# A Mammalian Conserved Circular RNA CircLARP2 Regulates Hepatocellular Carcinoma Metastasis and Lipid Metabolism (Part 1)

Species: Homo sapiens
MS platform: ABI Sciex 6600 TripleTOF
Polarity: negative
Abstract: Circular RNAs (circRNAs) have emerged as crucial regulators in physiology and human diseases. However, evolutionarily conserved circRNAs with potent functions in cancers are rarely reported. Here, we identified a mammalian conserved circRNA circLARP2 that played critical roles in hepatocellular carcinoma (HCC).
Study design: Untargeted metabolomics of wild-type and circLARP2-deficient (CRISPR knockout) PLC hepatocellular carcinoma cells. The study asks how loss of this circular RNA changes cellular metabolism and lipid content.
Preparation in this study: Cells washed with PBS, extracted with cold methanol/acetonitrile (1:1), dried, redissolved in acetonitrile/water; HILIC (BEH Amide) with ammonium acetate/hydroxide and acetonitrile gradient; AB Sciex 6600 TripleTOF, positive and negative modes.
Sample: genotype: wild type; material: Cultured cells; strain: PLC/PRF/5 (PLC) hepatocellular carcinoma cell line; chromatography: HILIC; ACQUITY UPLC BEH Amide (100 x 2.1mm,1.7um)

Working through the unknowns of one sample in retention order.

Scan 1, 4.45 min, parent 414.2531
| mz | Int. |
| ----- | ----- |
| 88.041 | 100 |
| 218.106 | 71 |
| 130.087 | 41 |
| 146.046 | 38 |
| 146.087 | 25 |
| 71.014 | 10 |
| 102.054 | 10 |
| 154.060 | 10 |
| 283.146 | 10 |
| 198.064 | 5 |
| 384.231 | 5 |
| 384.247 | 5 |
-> Fragments with one fitting formula: 88.041 C3H6NO2-, 71.014 C3H3O2-. Formula: undetermined. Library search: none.

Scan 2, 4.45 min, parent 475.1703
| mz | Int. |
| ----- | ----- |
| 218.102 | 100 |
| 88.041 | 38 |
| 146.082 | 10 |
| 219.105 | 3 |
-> Fragments with one fitting formula: 146.082 C6H12NO3-, 88.041 C3H6NO2-. Formula: undetermined. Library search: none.

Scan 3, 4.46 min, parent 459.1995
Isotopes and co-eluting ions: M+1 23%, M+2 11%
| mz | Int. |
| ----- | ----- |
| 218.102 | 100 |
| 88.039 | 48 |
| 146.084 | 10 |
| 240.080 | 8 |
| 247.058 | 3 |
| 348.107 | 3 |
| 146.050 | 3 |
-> Probably not a sample metabolite as such: magnesium adduct ion, MgC16H36N2O9Cl-.

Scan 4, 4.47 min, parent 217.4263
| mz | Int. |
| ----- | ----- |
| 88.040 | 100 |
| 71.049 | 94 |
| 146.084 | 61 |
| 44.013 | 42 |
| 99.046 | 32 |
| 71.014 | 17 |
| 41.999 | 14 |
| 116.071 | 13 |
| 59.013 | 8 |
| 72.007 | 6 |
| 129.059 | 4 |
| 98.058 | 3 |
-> Formula: undetermined. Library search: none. The spectrum may be mixed.

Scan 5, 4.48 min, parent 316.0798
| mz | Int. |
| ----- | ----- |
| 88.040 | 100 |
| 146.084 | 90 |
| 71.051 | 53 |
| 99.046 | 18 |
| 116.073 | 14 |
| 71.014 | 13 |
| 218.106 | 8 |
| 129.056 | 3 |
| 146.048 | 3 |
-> Ion formula probably C10H19ClNO8-. Another ion of the same compound would help confirm this.
Assigned peaks: 116.073 = C5H10NO2- | 99.046 = C5H7O2- | 88.040 = C3H6NO2- | 71.051 = C4H7O- | 71.014 = C3H3O2-

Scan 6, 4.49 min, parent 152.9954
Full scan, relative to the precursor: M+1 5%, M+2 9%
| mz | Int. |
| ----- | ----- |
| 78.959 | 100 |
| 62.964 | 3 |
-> Ion formula probably C3H6O5P-.
Assigned peaks: 78.959 = O3P- loss of C3H6O2

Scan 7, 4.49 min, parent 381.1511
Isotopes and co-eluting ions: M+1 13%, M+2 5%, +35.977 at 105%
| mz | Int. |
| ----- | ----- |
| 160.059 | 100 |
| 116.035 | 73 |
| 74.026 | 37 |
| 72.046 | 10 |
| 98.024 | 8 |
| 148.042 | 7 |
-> Ion formula probably C14H25N2O10-. Another ion of the same compound would help confirm this.
Assigned peaks: 116.035 = C4H6NO3- | 98.024 = C4H4NO2- | 74.026 = C2H4NO2- | 72.046 = C3H6NO-

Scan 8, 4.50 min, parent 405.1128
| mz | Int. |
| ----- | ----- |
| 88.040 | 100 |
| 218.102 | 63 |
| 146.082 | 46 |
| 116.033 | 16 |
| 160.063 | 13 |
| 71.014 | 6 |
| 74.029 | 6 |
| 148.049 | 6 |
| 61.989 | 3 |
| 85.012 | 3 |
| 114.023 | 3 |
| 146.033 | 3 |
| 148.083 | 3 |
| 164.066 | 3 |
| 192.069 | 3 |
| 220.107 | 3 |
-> Fragments with one fitting formula: 146.082 C6H12NO3-, 88.040 C3H6NO2-, 71.014 C3H3O2-. Formula: undetermined. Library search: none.

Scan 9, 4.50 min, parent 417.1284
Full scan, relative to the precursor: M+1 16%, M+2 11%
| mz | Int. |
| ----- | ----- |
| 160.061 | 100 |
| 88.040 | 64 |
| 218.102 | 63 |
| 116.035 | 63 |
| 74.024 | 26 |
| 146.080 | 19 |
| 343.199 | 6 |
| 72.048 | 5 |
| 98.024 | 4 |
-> Fragments with one fitting formula: 116.035 C4H6NO3-, 88.040 C3H6NO2-, 74.024 C2H4NO2-. Candidate ion formulas, none certain: C15H21N4O10- (score 0.16, explains 83%). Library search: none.

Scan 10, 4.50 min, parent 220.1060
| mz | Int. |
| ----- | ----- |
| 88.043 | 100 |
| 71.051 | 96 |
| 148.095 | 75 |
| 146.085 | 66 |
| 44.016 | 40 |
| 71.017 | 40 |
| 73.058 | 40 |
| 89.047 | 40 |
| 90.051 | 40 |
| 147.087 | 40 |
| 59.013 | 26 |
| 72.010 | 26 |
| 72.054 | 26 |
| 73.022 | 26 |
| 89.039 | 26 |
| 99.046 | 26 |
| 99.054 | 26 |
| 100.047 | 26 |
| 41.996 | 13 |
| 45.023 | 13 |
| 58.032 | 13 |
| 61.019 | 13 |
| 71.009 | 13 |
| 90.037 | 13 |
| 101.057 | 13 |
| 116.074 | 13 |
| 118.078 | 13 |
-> Fragments with one fitting formula: 99.046 C5H7O2-, 72.010 C2H2NO2-, 59.013 C2H3O2-. Formula: undetermined. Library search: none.

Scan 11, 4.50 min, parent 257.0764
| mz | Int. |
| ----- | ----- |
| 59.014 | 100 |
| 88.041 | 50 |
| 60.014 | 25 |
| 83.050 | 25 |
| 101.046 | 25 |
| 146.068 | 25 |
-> Fragments with one fitting formula: 88.041 C3H6NO2-, 59.014 C2H3O2-. Candidate ion formulas, none certain: C10H13N2O6- (score 0.12, explains 73%). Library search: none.

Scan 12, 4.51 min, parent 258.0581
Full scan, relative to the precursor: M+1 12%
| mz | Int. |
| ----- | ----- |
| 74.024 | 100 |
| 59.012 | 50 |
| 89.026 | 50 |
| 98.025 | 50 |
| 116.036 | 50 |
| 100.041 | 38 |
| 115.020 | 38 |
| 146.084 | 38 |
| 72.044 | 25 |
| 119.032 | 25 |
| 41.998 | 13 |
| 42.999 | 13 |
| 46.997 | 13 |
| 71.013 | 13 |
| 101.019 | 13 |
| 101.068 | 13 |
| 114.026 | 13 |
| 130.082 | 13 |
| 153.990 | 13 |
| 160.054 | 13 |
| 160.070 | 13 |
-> Ion formula probably C8H15ClNO6-. What was isolated is the M+2 isotope of that ion.

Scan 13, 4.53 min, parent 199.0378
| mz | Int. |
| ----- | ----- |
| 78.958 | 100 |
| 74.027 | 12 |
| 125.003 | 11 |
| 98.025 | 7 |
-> Likely inorganic or metal-containing ion. A better scan would help confirm this.

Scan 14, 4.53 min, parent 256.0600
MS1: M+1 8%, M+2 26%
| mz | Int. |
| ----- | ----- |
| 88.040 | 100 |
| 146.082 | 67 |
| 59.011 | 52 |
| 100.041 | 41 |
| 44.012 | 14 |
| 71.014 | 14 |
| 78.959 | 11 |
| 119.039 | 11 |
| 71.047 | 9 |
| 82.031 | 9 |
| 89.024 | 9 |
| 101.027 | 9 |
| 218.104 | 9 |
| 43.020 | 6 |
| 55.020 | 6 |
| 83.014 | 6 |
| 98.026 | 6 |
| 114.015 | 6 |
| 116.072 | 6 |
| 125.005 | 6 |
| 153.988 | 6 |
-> [M+Cl]- of C8H15NO6; a weak lead is N-acetylglucosamine, CC(=O)NC1C(O)OC(CO)C(O)C1O or something close to it.
Assigned peaks: 146.082 = C6H12NO3- loss of C2H3ClO3 | 119.039 = C7H5NO-• | 116.072 = C5H10NO2- loss of C3H5ClO4 | 100.041 = C4H6NO2- loss of C4H9ClO4 | 89.024 = C3H5O3- loss of C5H10ClNO3 | 88.040 = C3H6NO2- loss of C5H9ClO4 | 83.014 = C4H3O2- loss of C4H12ClNO4 | 78.959 = CClO2- loss of C7H15NO4 | 71.014 = C3H3O2- loss of C5H12ClNO4 | 55.020 = C3H3O-
Possible structures (probability): N-acetylglucosamine, CC(=O)NC1C(O)OC(CO)C(O)C1O as [M+Cl]-: 35% | N-Acetyl-D-Mannosamine, CC(=O)NC(C=O)C(O)C(O)C(O)CO as [M+Cl]-: 8% | N-(2-chloroethyl)-2,3,4,5,6-pentahydroxyhexanamide, O=C(NCCCl)C(O)C(O)C(O)C(O)CO as [M-H]-: 8% | CC(=O)NC1C(O)OC(C(O)CO)C1O as [M+Cl]- (in silico): 3% | not listed: 46%

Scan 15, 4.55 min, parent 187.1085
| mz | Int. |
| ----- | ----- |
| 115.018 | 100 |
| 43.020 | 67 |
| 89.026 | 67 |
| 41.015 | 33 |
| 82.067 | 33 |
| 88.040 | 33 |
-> Ion formula probably C8H15N2O3-.

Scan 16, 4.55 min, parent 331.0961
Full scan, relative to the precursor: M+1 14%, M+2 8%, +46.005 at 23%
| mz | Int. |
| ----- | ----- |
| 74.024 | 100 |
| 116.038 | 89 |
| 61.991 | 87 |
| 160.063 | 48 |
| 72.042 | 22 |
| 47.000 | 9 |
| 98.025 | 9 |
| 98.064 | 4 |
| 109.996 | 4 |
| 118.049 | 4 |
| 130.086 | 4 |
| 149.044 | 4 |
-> Fragments with one fitting formula: 98.025 C4H4NO2-, 74.024 C2H4NO2-. Formula: undetermined. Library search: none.
